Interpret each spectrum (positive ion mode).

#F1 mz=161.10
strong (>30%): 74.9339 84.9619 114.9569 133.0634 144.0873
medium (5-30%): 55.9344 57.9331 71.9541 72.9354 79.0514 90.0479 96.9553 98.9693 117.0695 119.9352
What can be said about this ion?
Reads as inorganic or metal-containing ion. A better scan would help confirm this. RT 4.7 min.

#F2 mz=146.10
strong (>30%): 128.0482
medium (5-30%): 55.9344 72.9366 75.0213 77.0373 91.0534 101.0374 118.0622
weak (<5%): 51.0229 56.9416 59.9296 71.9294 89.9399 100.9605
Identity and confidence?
Reads as inorganic or metal-containing ion. A better scan would help confirm this. RT 4.5 min.

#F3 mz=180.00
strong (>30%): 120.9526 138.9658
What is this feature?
Reads as inorganic or metal-containing ion. A better scan would help confirm this. RT 4.5 min.

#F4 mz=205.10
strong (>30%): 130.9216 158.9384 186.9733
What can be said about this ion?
Reads as inorganic or metal-containing ion. A better scan would help confirm this. RT 4.5 min.

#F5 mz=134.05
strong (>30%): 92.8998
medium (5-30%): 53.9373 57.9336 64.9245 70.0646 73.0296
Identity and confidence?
Reads as inorganic or metal-containing ion. A better scan would help confirm this. RT 4.8 min.

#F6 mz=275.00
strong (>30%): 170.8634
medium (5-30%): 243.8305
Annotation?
Reads as inorganic or metal-containing ion. RT 4.8 min.

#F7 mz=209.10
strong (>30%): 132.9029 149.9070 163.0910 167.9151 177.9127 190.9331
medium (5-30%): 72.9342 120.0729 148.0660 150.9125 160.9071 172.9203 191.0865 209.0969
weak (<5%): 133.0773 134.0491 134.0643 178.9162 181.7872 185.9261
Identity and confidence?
Reads as inorganic or metal-containing ion. The spectrum may be mixed. RT 4.7 min.

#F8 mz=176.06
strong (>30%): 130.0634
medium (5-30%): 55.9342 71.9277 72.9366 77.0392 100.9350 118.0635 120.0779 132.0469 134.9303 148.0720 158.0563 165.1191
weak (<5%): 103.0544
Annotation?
Reads as inorganic or metal-containing ion. A better scan would help confirm this. RT 4.7 min.

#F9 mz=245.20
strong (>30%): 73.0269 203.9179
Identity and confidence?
Reads as inorganic or metal-containing ion. A better scan would help confirm this. RT 4.8 min.

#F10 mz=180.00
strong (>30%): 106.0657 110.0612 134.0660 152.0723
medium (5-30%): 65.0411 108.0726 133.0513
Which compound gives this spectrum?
Reads as inorganic or metal-containing ion. A better scan would help confirm this. RT 4.9 min.

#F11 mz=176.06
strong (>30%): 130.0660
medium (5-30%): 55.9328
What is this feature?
Reads as inorganic or metal-containing ion. A better scan would help confirm this. RT 4.8 min.

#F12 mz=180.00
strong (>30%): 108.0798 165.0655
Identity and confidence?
Reads as inorganic or metal-containing ion. A better scan would help confirm this. RT 5.1 min.

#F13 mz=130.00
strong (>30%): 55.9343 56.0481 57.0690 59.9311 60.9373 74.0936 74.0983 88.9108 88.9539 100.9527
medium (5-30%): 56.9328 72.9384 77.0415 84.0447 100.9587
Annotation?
Reads as inorganic or metal-containing ion. A better scan would help confirm this. RT 4.6 min.

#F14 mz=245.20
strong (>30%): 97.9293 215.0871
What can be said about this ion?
Reads as inorganic or metal-containing ion. A better scan would help confirm this. RT 4.4 min.

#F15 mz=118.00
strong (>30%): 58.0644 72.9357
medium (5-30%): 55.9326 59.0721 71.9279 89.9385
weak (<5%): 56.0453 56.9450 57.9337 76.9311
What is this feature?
Reads as inorganic or metal-containing ion. RT 4.9 min.

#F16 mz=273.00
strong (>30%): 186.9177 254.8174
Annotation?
Reads as inorganic or metal-containing ion. A better scan would help confirm this. RT 4.7 min.

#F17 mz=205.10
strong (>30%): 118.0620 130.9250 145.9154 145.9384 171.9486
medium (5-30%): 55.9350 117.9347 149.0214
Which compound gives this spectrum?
Reads as inorganic or metal-containing ion. A better scan would help confirm this. RT 4.6 min.

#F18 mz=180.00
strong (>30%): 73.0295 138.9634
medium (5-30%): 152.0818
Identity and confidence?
Reads as inorganic or metal-containing ion. A better scan would help confirm this. RT 4.6 min.

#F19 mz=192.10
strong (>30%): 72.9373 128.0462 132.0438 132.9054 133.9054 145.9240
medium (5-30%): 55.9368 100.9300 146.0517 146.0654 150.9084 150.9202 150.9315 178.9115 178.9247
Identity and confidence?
Reads as inorganic or metal-containing ion. A better scan would help confirm this. RT 4.8 min.

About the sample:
Instrument: ABI Sciex 5600 TripleTOF
Study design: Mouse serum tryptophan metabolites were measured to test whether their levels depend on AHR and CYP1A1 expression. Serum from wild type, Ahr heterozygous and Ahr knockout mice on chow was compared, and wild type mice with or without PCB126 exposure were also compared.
Run type: standard
Sample: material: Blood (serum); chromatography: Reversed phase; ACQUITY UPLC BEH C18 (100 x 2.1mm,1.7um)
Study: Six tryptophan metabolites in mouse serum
